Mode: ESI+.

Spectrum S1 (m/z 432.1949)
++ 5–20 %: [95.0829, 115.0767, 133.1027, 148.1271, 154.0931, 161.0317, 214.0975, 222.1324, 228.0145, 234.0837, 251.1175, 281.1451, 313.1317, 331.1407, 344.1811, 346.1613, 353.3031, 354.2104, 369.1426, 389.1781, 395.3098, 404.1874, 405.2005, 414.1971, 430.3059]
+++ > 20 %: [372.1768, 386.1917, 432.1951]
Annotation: Mass differences fit CH2O2 to 386.1917, C2H4O2 to 372.1768. Small ions: 115.0767 C6H11O2+. Elutes at 445 s.

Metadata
Organism or sample type: Mus musculus
Acquired on: maXis
Preparation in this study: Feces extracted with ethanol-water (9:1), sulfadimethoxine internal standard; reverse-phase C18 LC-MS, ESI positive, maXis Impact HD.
Health: NASH, HCC, CD8KO
Strain: C57Bl/6
Extract: ethanol-water (9:1)
Method: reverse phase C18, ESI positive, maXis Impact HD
Antibiotics: none
Material: feces
Treatment: high-fat diet
Time: 11 months
Genotype: Cd8a knockout
Study: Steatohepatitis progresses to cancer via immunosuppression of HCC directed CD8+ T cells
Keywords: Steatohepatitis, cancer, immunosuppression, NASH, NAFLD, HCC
